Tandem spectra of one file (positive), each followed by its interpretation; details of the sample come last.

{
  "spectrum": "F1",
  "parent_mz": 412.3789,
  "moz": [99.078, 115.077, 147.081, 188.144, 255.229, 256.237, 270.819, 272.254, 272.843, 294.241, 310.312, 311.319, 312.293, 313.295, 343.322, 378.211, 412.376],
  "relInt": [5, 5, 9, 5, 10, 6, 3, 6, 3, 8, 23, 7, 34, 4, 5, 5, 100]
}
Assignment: Best ion formula, uncertain: C25H50NO3+. This scan alone may not settle the call. Eluted at 6.1 min.

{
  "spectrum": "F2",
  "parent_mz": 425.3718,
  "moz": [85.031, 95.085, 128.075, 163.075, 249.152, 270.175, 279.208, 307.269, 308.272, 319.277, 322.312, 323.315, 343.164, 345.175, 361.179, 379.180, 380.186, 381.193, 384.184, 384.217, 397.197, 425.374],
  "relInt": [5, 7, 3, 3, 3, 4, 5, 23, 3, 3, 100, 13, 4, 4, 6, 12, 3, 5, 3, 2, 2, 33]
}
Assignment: [M+H]+ of C25H48N2O3; a weak lead is CCCCCCCCC=CCCCCCCCC(=O)NCCC[N+](C)(C)CC(=O)[O-] or something close to it. Confidence 0.60. Eluted at 6.1 min.
Annotated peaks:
  95.085 C7H11+
  322.312 C21H40NO+
  425.374 C25H49N2O3+ (precursor)
Candidates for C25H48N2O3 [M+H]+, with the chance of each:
  CCCCCCCCC=CCCCCCCCC(=O)NCCC[N+](C)(C)CC(=O)[O-]: 60%
  something else: 40%

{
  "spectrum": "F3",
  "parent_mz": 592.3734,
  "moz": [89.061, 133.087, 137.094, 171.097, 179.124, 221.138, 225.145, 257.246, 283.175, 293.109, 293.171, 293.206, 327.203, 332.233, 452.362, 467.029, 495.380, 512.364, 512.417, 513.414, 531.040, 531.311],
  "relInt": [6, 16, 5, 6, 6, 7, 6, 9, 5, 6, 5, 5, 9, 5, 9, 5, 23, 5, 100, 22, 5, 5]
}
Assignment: Best ion formula, uncertain: C26H58NO11S+. Eluted at 6.1 min.

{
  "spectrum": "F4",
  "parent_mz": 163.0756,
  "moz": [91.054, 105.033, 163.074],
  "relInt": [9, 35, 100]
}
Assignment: Best ion formula, uncertain: C10H11O2+. May be an in-source fragment. Confidence 0.62. Eluted at 6.1 min.
Annotated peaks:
  91.054 C7H7+ (loss of C3H4O2)
  105.033 C7H5O+ (loss of C3H6O)
  163.074 C10H11O2+ (precursor)

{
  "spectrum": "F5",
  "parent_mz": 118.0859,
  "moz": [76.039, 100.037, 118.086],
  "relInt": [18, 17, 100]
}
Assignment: Best ion formula, uncertain: C5H12NO2+. Confidence 0.83. Eluted at 6.2 min.
Annotated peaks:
  76.039 C2H6NO2+ (loss of C3H6)
  118.086 C5H12NO2+ (precursor)

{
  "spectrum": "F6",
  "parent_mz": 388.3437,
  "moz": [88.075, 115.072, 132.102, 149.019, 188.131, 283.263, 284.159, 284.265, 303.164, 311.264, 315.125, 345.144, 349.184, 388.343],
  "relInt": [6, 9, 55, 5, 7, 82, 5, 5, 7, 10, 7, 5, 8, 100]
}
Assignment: Best ion formula, uncertain: C22H46NO4+. This scan alone may not settle the call. Confidence 0.73. Eluted at 6.2 min.
Annotated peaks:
  88.075 C4H10NO+
  132.102 C6H14NO2+
  283.263 C18H35O2+
  388.343 C22H46NO4+ (precursor)

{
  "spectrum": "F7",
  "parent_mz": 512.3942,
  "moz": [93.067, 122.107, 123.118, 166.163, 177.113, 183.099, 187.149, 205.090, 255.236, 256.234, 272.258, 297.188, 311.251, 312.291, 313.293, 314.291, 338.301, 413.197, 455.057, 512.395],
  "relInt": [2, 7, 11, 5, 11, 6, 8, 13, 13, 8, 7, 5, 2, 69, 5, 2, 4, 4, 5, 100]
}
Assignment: Best ion formula, uncertain: C29H54NO6+. This scan alone may not settle the call. Confidence 0.83. Eluted at 6.2 min.
Annotated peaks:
  123.118 C9H15+
  187.149 C14H19+
  272.258 C16H34NO2+
  312.291 C19H38NO2+
  512.395 C29H54NO6+ (precursor)

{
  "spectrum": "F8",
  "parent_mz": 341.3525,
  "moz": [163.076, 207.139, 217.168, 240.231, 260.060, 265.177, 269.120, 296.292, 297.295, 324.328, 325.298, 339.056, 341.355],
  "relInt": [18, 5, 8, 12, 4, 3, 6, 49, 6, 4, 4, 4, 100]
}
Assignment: Composition C21H45N2O+; not identified further. This scan alone may not settle the call. Eluted at 6.3 min.

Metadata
Organism or sample type: Homo sapiens
Acquired on: maXis
Preparation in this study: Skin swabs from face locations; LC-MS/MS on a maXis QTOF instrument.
Treatment: Colgate facial cleanser
Time: day 14, 0 hours after use
Material: facial skin swab
Data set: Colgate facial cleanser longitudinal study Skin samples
Keywords: Facial cleanser, skin, temporal
Repository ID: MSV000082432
